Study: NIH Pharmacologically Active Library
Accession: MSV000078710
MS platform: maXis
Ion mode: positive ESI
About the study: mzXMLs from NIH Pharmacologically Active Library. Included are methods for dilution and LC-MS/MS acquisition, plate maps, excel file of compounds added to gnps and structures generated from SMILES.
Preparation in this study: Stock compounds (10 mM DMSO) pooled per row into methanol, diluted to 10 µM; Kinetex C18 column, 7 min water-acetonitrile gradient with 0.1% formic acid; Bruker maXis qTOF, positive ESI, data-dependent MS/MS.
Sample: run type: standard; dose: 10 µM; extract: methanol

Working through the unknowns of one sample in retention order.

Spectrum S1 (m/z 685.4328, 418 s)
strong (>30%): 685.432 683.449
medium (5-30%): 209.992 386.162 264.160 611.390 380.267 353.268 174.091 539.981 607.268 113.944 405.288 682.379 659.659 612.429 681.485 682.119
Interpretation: Tentative composition C42H63NaO4P+. Another ion of the same compound would help confirm this.

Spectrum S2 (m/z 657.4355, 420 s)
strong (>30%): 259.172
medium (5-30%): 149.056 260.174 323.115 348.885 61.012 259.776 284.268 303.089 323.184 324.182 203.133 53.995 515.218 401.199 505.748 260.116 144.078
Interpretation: Tentative composition C39H61O8+. A better scan would help confirm this. Much of the strong signal is not assigned to this ion.

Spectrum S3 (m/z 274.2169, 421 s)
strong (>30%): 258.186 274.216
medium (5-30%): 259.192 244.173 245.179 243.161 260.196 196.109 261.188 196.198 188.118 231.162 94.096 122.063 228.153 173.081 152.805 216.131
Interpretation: Ion C18H28NO+, likely [M+H]+ of C18H27NO; structure open. A better scan would help confirm this.
Fragment ions: 274.216 = precursor | 258.186 = C17H24NO+ (CH4 lost)
Candidates for C18H27NO [M+H]+, with the chance of each: 5,7-ditert-butyl-2-propan-2-yl-1,3-benzoxazole, CC(C)c1nc2cc(C(C)(C)C)cc(C(C)(C)C)c2o1, p=0.25 | CC(C)(C)c1cc(C2=NCCC2)cc(C(C)(C)C)c1O (in silico), p=0.12 | 4,7-ditert-butyl-5-propan-2-ylfuro[2,3-c]pyridine, CC(C)c1nc(C(C)(C)C)c2occc2c1C(C)(C)C, p=0.03 | not listed, p=0.60

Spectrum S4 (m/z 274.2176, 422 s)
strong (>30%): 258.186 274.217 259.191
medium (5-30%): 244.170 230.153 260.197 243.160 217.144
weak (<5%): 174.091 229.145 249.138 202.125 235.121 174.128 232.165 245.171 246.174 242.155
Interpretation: Ion C18H28NO+, likely [M+H]+ of C18H27NO; structure open. A better scan would help confirm this.
Fragment ions: 274.217 = precursor | 258.186 = C17H24NO+ (CH4 lost) | 244.170 = C16H22NO+ (C2H6 lost) | 230.153 = C15H20NO+ (C3H8 lost) | 174.091 = C11H12NO+ (C7H16 lost)
Candidates for C18H27NO [M+H]+, with the chance of each: 5,7-ditert-butyl-2-propan-2-yl-1,3-benzoxazole, CC(C)c1nc2cc(C(C)(C)C)cc(C(C)(C)C)c2o1, p=0.25 | CC(C)(C)c1cc(C2=NCCC2)cc(C(C)(C)C)c1O (in silico), p=0.12 | 4,7-ditert-butyl-5-propan-2-ylfuro[2,3-c]pyridine, CC(C)c1nc(C(C)(C)C)c2occc2c1C(C)(C)C, p=0.03 | not listed, p=0.60

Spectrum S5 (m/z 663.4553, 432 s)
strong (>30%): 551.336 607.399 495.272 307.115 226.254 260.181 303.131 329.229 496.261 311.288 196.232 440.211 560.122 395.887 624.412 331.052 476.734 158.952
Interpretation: Composition C42H64O4P+; not identified further. A better scan would help confirm this. Much of the strong signal is not assigned to this ion.

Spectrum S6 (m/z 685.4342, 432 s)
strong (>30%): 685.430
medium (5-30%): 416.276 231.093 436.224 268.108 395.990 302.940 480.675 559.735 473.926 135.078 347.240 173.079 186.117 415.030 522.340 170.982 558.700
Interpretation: Tentative composition C42H63NaO4P+. Another ion of the same compound would help confirm this.

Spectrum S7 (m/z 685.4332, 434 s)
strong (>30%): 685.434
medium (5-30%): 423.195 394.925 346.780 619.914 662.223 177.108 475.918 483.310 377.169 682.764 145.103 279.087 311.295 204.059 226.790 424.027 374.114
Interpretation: Composition C42H63NaO4P+; not identified further. Another ion of the same compound would help confirm this.

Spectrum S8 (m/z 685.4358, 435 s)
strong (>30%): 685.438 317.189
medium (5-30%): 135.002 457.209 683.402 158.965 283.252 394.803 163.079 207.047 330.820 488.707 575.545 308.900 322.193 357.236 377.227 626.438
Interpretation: Composition C42H63NaO4P+; not identified further. Another ion of the same compound would help confirm this.

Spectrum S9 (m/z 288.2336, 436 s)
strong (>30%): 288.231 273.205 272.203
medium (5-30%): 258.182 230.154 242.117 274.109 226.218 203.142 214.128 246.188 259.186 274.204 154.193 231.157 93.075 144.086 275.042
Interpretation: Tentative composition C19H30NO+. A better scan would help confirm this.

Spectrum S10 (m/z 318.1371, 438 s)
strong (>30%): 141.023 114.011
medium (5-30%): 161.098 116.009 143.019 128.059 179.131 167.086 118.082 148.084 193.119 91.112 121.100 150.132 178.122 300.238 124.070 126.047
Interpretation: Tentative composition C17H21ClN3O+.
Fragment ions: 178.122 = C11H16NO+ (C6H5ClN2 lost) | 167.086 = C13H11+ (C4H10ClN3O lost) | 141.023 = C6H6ClN2+ (C11H15NO lost) | 121.100 = C9H13+ (C8H8ClN3O lost) | 114.011 = C5H5ClN+
Candidates for C17H20ClN3O [M+H]+, with the chance of each: Cc1cc(N=Nc2ccc(Cl)cc2N)c(O)c(C(C)(C)C)c1 (in silico), p=0.11 | Cc1cc(N2Nc3ccc(Cl)cc3N2)c(O)c(C(C)(C)C)c1, p=0.09 | Cc1cc(N=Nc2cc(Cl)ccc2N)c(O)c(C(C)(C)C)c1, p=0.05 | not listed, p=0.75

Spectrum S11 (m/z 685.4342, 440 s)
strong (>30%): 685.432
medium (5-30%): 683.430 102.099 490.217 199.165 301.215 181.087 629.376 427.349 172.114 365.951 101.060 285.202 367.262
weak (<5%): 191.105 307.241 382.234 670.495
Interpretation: Tentative composition C42H63NaO4P+. Another ion of the same compound would help confirm this.

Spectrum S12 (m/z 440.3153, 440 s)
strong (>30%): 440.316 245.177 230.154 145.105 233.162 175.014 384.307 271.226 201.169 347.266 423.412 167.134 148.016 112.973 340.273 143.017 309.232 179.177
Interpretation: Tentative composition C28H42NO3+. A better scan would help confirm this.

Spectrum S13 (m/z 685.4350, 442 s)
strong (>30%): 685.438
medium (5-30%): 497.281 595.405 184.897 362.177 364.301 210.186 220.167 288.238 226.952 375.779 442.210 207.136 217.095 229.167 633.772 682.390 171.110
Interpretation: Composition C42H63NaO4P+; not identified further. Another ion of the same compound would help confirm this.

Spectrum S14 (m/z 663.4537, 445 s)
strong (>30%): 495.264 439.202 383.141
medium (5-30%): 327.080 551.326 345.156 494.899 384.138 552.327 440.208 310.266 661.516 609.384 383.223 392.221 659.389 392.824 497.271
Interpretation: Composition C42H64O4P+; not identified further.

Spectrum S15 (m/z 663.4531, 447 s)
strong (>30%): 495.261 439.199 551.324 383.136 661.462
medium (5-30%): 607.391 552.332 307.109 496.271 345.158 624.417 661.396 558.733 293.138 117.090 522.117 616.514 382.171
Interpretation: Composition C42H64O4P+; not identified further.

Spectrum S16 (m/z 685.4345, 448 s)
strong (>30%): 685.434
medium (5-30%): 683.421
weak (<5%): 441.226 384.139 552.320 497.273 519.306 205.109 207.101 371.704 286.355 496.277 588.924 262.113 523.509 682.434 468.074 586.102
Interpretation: Composition C42H63NaO4P+; not identified further. Another ion of the same compound would help confirm this.

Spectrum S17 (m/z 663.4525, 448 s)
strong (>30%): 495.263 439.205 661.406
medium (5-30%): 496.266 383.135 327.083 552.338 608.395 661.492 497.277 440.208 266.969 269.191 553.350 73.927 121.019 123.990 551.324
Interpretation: Composition C42H64O4P+; not identified further.

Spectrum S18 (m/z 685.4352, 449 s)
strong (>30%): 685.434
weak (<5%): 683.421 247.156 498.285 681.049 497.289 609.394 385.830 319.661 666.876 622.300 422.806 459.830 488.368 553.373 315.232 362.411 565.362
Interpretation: Composition C42H63NaO4P+; not identified further. Another ion of the same compound would help confirm this.

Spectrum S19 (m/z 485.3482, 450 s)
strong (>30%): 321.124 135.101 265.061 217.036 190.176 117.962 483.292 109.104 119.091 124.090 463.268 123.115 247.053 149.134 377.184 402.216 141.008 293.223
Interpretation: Tentative composition C27H49O7+. Much of the strong signal is not assigned to this ion.

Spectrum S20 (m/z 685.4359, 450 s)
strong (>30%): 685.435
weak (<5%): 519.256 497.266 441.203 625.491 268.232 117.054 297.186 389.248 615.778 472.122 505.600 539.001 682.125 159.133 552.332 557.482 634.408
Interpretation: Composition C42H63NaO4P+; not identified further. Another ion of the same compound would help confirm this.

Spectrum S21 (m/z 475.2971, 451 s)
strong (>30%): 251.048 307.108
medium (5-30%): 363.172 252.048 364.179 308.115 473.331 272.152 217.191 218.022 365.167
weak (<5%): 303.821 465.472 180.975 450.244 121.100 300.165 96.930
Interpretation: Tentative composition C28H44O4P+.

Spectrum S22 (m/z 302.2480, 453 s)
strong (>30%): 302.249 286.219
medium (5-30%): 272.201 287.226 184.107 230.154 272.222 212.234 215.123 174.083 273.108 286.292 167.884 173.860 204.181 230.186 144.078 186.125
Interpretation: Tentative composition C20H32NO+.

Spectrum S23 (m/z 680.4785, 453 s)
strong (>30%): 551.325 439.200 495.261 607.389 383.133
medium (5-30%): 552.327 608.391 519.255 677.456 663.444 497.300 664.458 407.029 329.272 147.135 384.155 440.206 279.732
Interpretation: Tentative composition C42H67NO4P+. A better scan would help confirm this.
Fragment ions: 663.444 = C42H64O4P+ (NH3 lost) | 607.389 = C38H56O4P+ (C4H11N lost) | 551.325 = C34H48O4P+ (C8H19N lost) | 495.261 = C30H40O4P+ (C12H27N lost) | 439.200 = C26H32O4P+

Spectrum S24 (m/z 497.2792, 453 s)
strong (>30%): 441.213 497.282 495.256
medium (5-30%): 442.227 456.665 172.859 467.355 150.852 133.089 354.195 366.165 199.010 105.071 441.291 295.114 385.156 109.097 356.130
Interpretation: [M+Na]+ of C28H43O4P; best candidate, uncertain: bis(2,4-ditert-butylphenyl) hydrogen phosphate, CC(C)(C)c1ccc(OP(=O)(O)Oc2ccc(C(C)(C)C)cc2C(C)(C)C)c(C(C)(C)C)c1. Likely class: Organic phosphoric acids and derivatives. Another ion of the same compound would help confirm this.
Fragment ions: 497.282 = precursor | 441.213 = C24H35NaO4P+ (C4H8 lost) | 385.156 = C20H27NaO4P+ (C8H16 lost) | 105.071 = C8H9+

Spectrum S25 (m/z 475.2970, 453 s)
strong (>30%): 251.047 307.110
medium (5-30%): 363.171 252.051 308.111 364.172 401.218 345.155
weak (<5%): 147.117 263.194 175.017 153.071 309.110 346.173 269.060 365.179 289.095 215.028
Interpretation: [M+H]+ of C28H43O4P; best candidate, uncertain: bis(2,4-ditert-butylphenyl) hydrogen phosphate, CC(C)(C)c1ccc(OP(=O)(O)Oc2ccc(C(C)(C)C)cc2C(C)(C)C)c(C(C)(C)C)c1. Likely class: Organic phosphoric acids and derivatives.
Fragment ions: 363.171 = C20H28O4P+ (C8H16 lost) | 307.110 = C16H20O4P+ (C12H24 lost) | 147.117 = C11H15+
Candidates for C28H43O4P [M+H]+, with the chance of each: bis(2,4-ditert-butylphenyl) hydrogen phosphate, CC(C)(C)c1ccc(OP(=O)(O)Oc2ccc(C(C)(C)C)cc2C(C)(C)C)c(C(C)(C)C)c1, p=0.68 | not listed, p=0.32
